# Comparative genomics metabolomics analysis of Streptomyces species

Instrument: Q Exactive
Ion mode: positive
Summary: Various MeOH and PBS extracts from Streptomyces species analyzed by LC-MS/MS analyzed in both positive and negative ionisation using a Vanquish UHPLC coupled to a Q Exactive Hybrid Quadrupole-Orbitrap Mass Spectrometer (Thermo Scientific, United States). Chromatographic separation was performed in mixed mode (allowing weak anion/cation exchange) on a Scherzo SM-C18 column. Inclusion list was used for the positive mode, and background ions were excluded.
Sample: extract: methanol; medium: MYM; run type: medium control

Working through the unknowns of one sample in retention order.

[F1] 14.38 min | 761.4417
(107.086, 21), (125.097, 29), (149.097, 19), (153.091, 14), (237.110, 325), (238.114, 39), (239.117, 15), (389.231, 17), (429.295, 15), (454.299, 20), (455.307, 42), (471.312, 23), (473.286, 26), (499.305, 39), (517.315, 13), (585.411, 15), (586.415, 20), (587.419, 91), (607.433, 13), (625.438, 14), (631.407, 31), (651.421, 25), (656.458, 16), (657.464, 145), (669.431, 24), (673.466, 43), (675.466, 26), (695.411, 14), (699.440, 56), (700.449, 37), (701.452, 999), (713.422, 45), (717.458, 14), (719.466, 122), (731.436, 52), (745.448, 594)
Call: Best ion formula, uncertain: C40H66NaO12+. This ion alone may not settle the call.

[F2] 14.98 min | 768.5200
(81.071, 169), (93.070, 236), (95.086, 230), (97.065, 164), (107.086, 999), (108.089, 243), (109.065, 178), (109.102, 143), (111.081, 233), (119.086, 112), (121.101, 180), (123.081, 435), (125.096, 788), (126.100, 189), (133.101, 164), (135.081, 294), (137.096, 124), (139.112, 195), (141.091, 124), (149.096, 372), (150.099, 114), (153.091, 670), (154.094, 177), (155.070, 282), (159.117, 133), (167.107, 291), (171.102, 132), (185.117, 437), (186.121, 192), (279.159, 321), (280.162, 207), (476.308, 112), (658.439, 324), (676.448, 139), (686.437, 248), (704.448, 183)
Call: Low-mass fragments fit 171.102 C9H15O3+, 159.117 C12H15+, 155.070 C8H11O3+, 149.096 C10H13O+, 141.091 C8H13O2+, 139.112 C9H15O+, 137.096 C9H13O+, 135.081 C9H11O+, 133.101 C10H13+, 125.096 C8H13O+, 123.081 C8H11O+, 121.101 C9H13+, 119.086 C9H11+, 111.081 C7H11O+, 109.102 C8H13+, 109.065 C7H9O+, 107.086 C8H11+, 97.065 C6H9O+, 95.086 C7H11+, 93.070 C7H9+, 81.071 C6H9+. No confident formula. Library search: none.

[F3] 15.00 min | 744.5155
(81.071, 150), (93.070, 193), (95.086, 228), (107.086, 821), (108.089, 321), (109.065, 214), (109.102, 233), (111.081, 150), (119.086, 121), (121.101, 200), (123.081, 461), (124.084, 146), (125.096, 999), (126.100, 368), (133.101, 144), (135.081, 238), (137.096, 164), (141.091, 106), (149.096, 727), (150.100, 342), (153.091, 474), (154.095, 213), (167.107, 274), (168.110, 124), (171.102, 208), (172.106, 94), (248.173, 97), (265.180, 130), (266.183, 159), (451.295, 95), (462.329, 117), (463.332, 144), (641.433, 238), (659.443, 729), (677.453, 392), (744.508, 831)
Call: Low-mass fragments fit 171.102 C9H15O3+, 167.107 C10H15O2+, 149.096 C10H13O+, 141.091 C8H13O2+, 137.096 C9H13O+, 135.081 C9H11O+, 133.101 C10H13+, 125.096 C8H13O+, 123.081 C8H11O+, 121.101 C9H13+, 119.086 C9H11+, 111.081 C7H11O+, 109.102 C8H13+, 109.065 C7H9O+, 107.086 C8H11+, 95.086 C7H11+, 93.070 C7H9+. Candidate ion formulas, none certain: C42H70N3O8+ 0.20; C40H75NO9P+ 0.15. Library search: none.

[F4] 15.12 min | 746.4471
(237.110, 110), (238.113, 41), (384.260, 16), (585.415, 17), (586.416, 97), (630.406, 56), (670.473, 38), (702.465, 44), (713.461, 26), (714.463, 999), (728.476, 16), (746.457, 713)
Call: Candidate ion formulas, none certain: C36H71NNaO9P2+ 0.10. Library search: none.

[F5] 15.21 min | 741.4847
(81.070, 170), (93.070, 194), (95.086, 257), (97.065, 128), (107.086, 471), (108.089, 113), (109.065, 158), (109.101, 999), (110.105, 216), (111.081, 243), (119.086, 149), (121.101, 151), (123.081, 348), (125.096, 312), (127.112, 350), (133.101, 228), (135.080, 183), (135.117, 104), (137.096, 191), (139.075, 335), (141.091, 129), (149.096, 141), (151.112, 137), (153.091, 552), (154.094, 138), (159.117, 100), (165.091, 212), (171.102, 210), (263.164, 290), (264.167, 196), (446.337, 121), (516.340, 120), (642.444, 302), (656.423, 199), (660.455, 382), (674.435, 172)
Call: Low-mass fragments fit 171.102 C9H15O3+, 159.117 C12H15+, 151.112 C10H15O+, 149.096 C10H13O+, 141.091 C8H13O2+, 137.096 C9H13O+, 135.117 C10H15+, 135.080 C9H11O+, 133.101 C10H13+, 127.112 C8H15O+, 125.096 C8H13O+, 123.081 C8H11O+, 121.101 C9H13+, 119.086 C9H11+, 111.081 C7H11O+, 109.101 C8H13+, 109.065 C7H9O+, 107.086 C8H11+, 97.065 C6H9O+, 95.086 C7H11+, 93.070 C7H9+, 81.070 C6H9+. No confident formula. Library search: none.

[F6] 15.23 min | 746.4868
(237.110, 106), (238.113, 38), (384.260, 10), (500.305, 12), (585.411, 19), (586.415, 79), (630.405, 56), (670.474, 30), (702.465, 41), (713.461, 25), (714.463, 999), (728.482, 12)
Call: Best ion formula, uncertain: C41H70NaO10+. What was isolated is the M+1 isotope of that ion.

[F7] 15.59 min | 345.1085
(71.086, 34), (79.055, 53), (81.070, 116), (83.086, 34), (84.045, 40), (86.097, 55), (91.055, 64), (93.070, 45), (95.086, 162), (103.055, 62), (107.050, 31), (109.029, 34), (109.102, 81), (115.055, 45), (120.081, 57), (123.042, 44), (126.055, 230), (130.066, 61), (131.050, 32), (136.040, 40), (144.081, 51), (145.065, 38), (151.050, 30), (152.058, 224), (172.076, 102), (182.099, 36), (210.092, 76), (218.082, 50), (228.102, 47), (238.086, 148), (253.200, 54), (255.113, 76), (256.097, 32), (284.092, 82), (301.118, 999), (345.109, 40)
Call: Mass differences fit CO2 to 301.118. Low-mass fragments fit 144.081 C10H10N+, 130.066 C9H8N+, 126.055 C6H8NO2+, 120.081 C8H10N+, 109.102 C8H13+, 103.055 C8H7+, 95.086 C7H11+, 81.070 C6H9+. Candidate ion formulas, none certain: C17H17N2O6+ 0.32. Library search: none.

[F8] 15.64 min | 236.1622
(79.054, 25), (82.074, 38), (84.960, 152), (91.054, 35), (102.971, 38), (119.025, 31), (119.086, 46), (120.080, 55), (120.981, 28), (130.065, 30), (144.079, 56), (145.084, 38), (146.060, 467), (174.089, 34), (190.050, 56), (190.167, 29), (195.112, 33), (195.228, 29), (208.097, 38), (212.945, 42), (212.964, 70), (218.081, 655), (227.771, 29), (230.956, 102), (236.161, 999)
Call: No confident formula. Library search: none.

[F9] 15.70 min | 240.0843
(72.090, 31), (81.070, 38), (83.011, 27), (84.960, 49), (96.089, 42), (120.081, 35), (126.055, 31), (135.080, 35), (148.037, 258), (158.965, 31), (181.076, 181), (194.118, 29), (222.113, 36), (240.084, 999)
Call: Composition C9H15NNaO5+; not identified further. This ion alone may not settle the call.

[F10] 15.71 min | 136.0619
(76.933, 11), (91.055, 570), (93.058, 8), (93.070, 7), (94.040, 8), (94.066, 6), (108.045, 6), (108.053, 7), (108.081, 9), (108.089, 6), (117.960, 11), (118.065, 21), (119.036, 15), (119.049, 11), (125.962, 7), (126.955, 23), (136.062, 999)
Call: Composition C5H6N5+; not identified further.

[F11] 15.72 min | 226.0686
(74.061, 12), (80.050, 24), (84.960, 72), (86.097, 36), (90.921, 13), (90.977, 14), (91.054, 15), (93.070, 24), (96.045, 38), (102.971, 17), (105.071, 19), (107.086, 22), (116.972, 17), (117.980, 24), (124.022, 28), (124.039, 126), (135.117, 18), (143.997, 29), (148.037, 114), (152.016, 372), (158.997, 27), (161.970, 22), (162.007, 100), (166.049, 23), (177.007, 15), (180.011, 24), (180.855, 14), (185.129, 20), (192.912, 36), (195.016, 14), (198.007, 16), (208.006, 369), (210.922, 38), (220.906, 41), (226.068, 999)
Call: Composition C8H13NNaO5+; not identified further. This ion alone may not settle the call.

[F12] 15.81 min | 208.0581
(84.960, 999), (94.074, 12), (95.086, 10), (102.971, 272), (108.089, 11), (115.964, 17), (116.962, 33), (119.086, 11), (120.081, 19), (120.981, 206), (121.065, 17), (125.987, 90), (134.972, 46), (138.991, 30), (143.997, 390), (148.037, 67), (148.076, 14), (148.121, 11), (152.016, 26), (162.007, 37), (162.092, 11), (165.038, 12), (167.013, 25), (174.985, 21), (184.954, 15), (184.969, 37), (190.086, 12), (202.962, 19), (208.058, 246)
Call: Composition C8H11NNaO4+; not identified further. This ion alone may not settle the call. Much of the strong signal is not assigned to this ion.

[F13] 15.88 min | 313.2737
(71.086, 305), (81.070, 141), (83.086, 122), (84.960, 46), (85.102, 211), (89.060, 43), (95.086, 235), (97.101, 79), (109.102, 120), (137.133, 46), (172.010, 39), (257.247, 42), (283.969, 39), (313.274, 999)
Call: Likely the lipid MG 16:0 (C19H38O4, [M+H-H2O]+).
Assigned peaks: 313.274 precursor | 137.133 C10H17+ | 109.102 C8H13+ | 97.101 C7H13+ | 95.086 C7H11+ | 85.102 C6H13+ | 83.086 C6H11+ | 81.070 C6H9+ | 71.086 C5H11+

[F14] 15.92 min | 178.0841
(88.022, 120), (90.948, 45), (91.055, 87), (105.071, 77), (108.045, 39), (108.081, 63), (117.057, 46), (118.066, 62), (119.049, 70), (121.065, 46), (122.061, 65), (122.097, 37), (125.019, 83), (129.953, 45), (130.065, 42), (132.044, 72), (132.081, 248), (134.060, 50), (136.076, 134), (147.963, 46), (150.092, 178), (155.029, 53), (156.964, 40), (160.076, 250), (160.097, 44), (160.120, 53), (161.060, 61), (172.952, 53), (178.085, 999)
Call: Composition C8H13NNaO2+; not identified further. This ion alone may not settle the call.

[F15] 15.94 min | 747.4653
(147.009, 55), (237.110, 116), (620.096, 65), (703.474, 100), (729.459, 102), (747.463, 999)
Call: [M+Na]+ of C40H68O11; probably Nigericin, COC1CC(CC2CCC(C)C(C(C)C(=O)O)O2)OC2(OC(C)(C3CCC(C)(C4OC(C5OC(O)(CO)C(C)CC5C)CC4C)O3)CC2C)C1C or a near isomer.
